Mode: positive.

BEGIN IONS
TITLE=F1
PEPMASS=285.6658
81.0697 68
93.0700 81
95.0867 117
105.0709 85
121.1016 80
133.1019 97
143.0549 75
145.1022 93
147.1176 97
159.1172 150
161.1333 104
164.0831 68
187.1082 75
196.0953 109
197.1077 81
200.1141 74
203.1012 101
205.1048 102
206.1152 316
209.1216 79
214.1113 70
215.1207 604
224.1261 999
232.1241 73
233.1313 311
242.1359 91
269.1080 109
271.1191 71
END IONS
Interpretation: No formula scored well. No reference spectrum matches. Retention 314 s.

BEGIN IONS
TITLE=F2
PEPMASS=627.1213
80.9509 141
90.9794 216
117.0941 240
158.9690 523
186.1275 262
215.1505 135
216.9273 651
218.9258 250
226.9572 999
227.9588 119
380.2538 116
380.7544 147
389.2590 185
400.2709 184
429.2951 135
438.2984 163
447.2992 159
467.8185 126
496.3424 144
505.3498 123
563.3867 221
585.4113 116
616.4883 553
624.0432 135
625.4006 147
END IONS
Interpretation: Reads as inorganic or metal-containing ion. Retention 643 s.

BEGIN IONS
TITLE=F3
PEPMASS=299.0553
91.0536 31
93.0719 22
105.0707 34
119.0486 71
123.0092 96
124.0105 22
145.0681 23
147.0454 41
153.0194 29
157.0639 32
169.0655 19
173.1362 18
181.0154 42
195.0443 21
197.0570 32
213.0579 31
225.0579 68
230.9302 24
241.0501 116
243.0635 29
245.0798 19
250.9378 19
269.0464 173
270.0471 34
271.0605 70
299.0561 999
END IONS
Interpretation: [M+H]+ of C16H10O6; best candidate, uncertain: Irilone, O=c1c(-c2ccc(O)cc2)coc2cc3c(c(O)c12)OCO3. Retention 320 s.
Peaks: 119.0486 = C8H7O+ (loss of C8H4O5); 147.0454 = C9H7O2+ (loss of C7H4O4); 153.0194 = C7H5O4+ (loss of C9H6O2); 169.0655 = C12H9O+ (loss of C4H2O5); 195.0443 = C13H7O2+ (loss of C3H4O4); 241.0501 = C14H9O4+ (loss of C2H2O2); 269.0464 = C15H9O5+ (loss of CH2O); 271.0605 = C15H11O5+ (loss of CO); 299.0561 = C16H11O6+ (precursor)
Candidates for C16H10O6 [M+H]+, with the chance of each: Irilone, O=c1c(-c2ccc(O)cc2)coc2cc3c(c(O)c12)OCO3: 65%; 8,9-dihydroxy-7-phenyl-[1,3]dioxolo[4,5-g]chromen-6-one, O=c1oc2cc3c(c(O)c2c(O)c1-c1ccccc1)OCO3: 3%; something else: 32%

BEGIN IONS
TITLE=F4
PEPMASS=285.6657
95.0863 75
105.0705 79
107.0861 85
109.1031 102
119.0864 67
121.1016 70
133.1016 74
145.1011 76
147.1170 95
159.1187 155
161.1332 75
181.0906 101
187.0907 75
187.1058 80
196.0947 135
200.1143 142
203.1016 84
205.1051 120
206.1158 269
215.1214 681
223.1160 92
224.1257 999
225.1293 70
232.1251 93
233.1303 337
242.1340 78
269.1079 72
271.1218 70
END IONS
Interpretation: No formula scored well. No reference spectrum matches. Retention 315 s.

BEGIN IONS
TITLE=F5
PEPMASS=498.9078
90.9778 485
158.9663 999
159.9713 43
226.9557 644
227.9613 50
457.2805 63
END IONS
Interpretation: Reads as salt cluster ion (C7H3O10F6Na6+). Retention 673 s.

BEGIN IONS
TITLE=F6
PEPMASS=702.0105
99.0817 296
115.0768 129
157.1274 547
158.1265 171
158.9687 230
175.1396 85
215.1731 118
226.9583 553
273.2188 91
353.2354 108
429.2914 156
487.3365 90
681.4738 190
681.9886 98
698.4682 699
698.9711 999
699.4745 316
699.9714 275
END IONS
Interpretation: Fragments with one fitting formula: 115.0768 C6H11O2+, 99.0817 C6H11O+. No formula scored well. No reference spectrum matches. Retention 603 s.

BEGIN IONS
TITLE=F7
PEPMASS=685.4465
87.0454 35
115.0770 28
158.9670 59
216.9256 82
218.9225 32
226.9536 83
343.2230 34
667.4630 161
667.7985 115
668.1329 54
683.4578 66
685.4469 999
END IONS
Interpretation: Fragments with one fitting formula: 115.0770 C6H11O2+, 87.0454 C4H7O2+. No formula scored well. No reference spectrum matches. Retention 683 s.

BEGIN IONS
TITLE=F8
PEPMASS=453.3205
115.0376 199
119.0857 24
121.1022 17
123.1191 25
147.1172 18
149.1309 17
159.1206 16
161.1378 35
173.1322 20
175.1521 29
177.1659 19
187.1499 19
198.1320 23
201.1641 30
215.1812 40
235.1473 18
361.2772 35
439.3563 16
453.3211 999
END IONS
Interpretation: Likely formula C24H46O6 ([M+Na]+, ion C24H46NaO6+). A better scan would help confirm this. Retention 423 s.
Peaks: 115.0376 = C3H8NaO3+; 119.0857 = C9H11+; 121.1022 = C9H13+; 147.1172 = C11H15+; 177.1659 = C13H21+; 187.1499 = C14H19+; 201.1641 = C15H21+; 215.1812 = C16H23+; 361.2772 = C23H37O3+ (loss of CH9NaO3); 453.3211 = C24H46NaO6+ (precursor)

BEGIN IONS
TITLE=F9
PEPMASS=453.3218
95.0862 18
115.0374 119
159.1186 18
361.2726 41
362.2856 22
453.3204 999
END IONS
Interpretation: Likely formula C24H46O6 ([M+Na]+, ion C24H46NaO6+). A better scan would help confirm this. Retention 421 s.
Peaks: 95.0862 = C7H11+; 115.0374 = C3H8NaO3+; 159.1186 = C12H15+; 453.3204 = C24H46NaO6+ (precursor)

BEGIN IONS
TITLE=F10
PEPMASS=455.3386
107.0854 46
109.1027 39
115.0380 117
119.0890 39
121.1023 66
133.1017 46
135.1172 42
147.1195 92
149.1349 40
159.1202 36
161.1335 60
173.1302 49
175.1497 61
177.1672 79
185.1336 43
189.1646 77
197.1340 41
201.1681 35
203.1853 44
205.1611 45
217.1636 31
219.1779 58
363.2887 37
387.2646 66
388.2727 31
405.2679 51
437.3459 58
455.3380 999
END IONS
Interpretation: Likely formula C24H48O6 ([M+Na]+, ion C24H48NaO6+). A better scan would help confirm this. Retention 450 s.
Peaks: 107.0854 = C8H11+; 109.1027 = C8H13+; 115.0380 = C3H8NaO3+; 121.1023 = C9H13+; 133.1017 = C10H13+; 135.1172 = C10H15+; 161.1335 = C12H17+; 175.1497 = C13H19+; 185.1336 = C14H17+; 189.1646 = C14H21+; 197.1340 = C15H17+; 205.1611 = C14H21O+; 455.3380 = C24H48NaO6+ (precursor)

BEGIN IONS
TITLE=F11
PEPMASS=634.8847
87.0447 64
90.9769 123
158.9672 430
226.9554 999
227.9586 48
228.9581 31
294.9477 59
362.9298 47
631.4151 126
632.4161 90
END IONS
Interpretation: Reads as inorganic or metal-containing ion. Retention 680 s.

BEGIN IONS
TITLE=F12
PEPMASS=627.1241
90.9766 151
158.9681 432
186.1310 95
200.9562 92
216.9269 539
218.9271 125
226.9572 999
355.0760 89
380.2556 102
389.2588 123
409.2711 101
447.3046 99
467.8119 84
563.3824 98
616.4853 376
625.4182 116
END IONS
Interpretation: Reads as inorganic or metal-containing ion. Retention 642 s.

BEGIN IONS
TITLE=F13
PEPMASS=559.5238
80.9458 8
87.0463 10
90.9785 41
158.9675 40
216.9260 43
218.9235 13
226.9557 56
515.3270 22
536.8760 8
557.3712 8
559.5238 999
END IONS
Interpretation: Reads as inorganic or metal-containing ion. Retention 686 s.

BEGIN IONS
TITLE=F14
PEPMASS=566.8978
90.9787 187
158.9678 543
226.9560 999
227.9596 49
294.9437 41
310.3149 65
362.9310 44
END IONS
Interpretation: Reads as inorganic or metal-containing ion. Retention 670 s.

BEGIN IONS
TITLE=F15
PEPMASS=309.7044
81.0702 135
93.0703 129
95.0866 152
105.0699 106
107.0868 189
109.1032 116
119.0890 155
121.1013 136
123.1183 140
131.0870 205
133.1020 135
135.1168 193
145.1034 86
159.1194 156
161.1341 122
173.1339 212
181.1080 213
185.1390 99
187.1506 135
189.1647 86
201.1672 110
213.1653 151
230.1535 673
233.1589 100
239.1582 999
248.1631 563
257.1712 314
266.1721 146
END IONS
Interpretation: Fragments with one fitting formula: 107.0868 C8H11+, 95.0866 C7H11+, 93.0703 C7H9+, 81.0702 C6H9+. No formula scored well. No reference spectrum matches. Retention 459 s.

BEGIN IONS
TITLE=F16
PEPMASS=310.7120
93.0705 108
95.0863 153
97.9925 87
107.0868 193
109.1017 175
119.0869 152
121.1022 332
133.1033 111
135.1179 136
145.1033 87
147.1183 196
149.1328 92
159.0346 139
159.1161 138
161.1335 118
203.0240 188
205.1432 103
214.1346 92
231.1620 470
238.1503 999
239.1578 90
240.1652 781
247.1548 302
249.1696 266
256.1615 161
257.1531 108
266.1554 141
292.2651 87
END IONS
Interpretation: Fragments with one fitting formula: 109.1017 C8H13+, 107.0868 C8H11+, 95.0863 C7H11+, 93.0705 C7H9+. No formula scored well. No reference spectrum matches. Retention 451 s.

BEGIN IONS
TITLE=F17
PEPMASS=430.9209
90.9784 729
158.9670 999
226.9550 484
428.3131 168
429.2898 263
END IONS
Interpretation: Reads as salt cluster ion (C6H6O12Na7+). Retention 666 s.

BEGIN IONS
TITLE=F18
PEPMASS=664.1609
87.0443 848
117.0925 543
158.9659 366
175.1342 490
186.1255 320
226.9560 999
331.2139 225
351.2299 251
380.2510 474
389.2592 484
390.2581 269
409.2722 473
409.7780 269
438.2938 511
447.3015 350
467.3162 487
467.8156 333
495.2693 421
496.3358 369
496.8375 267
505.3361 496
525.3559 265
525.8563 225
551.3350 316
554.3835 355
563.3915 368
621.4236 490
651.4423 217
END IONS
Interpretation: Fragments with one fitting formula: 117.0925 C6H13O2+, 87.0443 C4H7O2+. No formula scored well. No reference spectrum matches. Retention 681 s.

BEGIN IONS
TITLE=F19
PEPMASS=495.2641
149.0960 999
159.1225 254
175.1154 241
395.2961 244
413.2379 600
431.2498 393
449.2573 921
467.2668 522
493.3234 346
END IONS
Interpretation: Neutral losses: CO to 467.2668, CH2O2 to 449.2573, CH2O2 + H2O to 431.2498. No formula scored well. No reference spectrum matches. Retention 345 s.

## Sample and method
Organism: Mus musculus
MS platform: maXis
Preparation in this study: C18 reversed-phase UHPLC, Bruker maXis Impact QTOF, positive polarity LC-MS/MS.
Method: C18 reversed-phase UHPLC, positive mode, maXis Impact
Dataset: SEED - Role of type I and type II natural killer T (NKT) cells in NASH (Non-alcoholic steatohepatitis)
